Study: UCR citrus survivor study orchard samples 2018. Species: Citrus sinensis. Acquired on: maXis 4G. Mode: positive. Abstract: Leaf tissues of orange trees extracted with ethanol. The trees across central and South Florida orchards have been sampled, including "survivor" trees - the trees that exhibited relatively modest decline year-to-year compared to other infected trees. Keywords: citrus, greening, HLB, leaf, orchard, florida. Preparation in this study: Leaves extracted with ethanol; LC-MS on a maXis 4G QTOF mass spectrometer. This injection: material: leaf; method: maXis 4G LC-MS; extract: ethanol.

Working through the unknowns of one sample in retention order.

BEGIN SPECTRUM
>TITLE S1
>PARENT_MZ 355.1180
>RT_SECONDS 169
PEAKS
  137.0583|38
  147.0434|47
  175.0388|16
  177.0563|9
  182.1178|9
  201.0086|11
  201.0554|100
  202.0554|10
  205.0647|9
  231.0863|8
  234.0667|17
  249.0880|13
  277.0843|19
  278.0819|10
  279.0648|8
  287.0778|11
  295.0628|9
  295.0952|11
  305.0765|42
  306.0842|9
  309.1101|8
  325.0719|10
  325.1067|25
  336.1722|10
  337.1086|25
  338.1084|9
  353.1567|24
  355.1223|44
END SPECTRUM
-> The ion is C20H19O6+.

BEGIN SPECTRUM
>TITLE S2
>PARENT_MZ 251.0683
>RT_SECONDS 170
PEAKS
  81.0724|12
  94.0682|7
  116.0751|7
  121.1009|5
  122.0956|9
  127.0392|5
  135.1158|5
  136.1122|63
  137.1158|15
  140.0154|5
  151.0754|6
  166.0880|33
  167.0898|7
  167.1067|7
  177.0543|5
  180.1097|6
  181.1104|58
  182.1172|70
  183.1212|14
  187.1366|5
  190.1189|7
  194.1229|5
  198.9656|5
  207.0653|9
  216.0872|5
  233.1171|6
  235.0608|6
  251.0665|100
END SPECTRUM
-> Fragments with one fitting formula: 127.0392 C6H7O3+.

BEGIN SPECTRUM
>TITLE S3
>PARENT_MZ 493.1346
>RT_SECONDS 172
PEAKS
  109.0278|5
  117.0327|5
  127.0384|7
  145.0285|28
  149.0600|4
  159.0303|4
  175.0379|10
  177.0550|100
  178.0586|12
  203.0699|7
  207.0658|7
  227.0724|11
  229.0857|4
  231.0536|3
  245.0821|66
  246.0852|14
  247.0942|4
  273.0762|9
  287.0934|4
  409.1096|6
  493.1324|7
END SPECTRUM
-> Ion formula probably C23H25O12+. Confidence 0.73.

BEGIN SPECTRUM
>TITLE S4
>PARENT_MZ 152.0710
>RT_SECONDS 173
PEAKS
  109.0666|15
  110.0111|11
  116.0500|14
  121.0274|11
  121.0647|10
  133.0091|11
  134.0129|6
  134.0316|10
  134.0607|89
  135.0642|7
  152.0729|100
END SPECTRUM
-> Tentative formulas, best first: C8H10NO2+ 0.95. Top candidate: [M+H]+ of C8H9NO2. Precursor loses H2O to 134.0607, 2 H2O to 116.0500. Fragments with one fitting formula: 121.0647 C8H9O+.

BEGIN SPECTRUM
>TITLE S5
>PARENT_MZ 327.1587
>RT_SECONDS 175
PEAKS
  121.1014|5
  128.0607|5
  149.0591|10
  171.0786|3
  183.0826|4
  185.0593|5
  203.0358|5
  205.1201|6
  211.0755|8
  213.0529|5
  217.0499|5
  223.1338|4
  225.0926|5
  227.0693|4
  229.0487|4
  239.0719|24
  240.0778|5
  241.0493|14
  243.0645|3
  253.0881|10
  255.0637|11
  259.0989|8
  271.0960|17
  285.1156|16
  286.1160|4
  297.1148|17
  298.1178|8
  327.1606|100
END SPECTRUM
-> Ion formula probably C20H23O4+. A better scan would help confirm this.

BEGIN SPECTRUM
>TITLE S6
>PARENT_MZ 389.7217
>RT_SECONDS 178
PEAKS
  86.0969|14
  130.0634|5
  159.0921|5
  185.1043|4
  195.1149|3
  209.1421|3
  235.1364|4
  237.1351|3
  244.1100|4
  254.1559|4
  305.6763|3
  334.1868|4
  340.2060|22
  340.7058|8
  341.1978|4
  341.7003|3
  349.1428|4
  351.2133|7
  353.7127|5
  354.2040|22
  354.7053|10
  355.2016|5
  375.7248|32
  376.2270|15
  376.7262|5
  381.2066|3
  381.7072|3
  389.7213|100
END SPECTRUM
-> Fragments with one fitting formula: 159.0921 C10H11N2+, 86.0969 C5H12N+.

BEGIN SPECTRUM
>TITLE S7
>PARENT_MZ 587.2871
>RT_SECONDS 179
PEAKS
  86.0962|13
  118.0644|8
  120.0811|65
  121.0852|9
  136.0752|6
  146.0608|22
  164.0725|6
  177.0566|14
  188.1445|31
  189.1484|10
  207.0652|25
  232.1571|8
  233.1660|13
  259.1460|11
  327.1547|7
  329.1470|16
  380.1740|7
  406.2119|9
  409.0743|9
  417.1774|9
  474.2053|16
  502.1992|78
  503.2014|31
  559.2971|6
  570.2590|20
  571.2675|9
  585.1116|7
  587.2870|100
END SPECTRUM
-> Likely formula C33H38N4O6 ([M+H]+, ion C33H39N4O6+). A better scan would help confirm this. Confidence 0.72.

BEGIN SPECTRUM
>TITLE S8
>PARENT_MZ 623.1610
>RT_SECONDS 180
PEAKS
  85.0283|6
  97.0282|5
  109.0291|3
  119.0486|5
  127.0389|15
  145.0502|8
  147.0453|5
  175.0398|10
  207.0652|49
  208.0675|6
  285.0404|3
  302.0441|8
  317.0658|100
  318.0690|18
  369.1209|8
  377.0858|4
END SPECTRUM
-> [M+H]+ of C28H30O16; a weak lead is COc1cc(-c2oc3cc(O)cc(O)c3c(=O)c2OC2OC(COC(=O)CC(C)(O)CC(=O)O)C(O)C(O)C2O)ccc1O or something close to it. Confidence 0.52.
Candidates for C28H30O16 [M+H]+, with the chance of each: COc1cc(-c2oc3cc(O)cc(O)c3c(=O)c2OC2OC(COC(=O)CC(C)(O)CC(=O)O)C(O)C(O)C2O)ccc1O (0.23); none of these (0.77)

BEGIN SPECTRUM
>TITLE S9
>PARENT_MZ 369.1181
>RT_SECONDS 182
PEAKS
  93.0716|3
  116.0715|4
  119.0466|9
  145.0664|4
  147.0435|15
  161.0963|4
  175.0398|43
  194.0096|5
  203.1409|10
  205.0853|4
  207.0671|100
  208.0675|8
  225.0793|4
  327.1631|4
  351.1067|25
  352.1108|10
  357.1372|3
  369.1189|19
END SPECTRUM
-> The ion is C17H21O9+. A better scan would help confirm this.

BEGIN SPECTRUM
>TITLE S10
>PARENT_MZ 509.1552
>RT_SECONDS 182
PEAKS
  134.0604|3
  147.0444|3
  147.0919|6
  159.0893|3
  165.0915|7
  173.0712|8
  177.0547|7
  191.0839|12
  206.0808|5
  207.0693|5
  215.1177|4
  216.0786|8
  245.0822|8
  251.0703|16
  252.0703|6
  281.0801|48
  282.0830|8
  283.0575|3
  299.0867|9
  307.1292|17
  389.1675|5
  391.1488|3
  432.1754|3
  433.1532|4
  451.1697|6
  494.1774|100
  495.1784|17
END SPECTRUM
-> Fragments with one fitting formula: 165.0915 C10H13O2+, 147.0919 C9H11N2+.

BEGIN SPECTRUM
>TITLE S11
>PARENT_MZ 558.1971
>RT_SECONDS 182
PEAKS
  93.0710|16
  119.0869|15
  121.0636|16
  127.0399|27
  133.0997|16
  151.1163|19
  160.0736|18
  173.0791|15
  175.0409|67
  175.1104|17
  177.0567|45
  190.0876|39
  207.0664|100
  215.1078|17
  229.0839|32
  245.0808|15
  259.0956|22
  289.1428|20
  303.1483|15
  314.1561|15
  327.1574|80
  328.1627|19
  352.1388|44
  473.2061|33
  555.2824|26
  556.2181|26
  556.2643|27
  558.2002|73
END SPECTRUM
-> Ion formula probably C28H32NO11+. A better scan would help confirm this.

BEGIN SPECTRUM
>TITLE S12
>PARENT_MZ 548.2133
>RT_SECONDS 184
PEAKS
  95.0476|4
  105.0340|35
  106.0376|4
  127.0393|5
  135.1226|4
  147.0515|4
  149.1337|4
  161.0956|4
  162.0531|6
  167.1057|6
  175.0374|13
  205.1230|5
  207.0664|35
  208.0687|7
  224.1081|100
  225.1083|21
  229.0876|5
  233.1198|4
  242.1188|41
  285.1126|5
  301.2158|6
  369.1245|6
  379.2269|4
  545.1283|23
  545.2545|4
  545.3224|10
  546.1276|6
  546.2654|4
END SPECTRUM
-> Ion formula probably C27H34NO11+. This ion alone may not settle the call.

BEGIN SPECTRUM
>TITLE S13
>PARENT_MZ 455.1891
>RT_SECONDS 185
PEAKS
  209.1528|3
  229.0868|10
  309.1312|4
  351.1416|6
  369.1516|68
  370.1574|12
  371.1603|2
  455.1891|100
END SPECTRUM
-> Likely formula C20H32O10 ([M+Na]+, ion C20H32NaO10+). Confidence 0.85.

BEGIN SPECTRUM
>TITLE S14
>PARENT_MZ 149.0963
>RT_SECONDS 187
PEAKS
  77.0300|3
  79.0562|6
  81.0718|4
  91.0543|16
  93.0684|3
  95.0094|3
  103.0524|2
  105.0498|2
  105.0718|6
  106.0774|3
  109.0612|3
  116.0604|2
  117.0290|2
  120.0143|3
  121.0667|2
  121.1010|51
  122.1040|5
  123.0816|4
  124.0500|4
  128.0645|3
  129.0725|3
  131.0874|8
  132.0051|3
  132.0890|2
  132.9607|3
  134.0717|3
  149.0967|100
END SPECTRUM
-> Likely formula C10H14O2 ([M+H-H2O]+, ion C10H13O+). A better scan would help confirm this. Confidence 0.70.
Candidates for C10H14O2 [M+H-H2O]+, with the chance of each: 4-hydroxy-3-methyl-6-propan-2-ylidenecyclohex-2-en-1-one, CC1=CC(=O)C(=C(C)C)CC1O (0.20); C=C(C)C1CC(=O)C2(C)OC2C1 (0.05); 4-hydroxy-2,5,5-trimethylcyclohepta-2,6-dien-1-one, CC1=CC(O)C(C)(C)C=CC1=O (0.03); none of these (0.72)

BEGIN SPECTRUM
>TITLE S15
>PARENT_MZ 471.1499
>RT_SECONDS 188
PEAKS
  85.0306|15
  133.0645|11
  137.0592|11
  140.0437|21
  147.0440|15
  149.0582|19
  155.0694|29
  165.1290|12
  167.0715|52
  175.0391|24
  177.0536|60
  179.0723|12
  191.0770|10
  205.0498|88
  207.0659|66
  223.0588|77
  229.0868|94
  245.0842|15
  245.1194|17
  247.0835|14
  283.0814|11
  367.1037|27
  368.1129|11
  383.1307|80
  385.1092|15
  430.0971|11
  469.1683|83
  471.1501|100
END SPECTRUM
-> Ion formula probably C21H27O12+. A better scan would help confirm this.
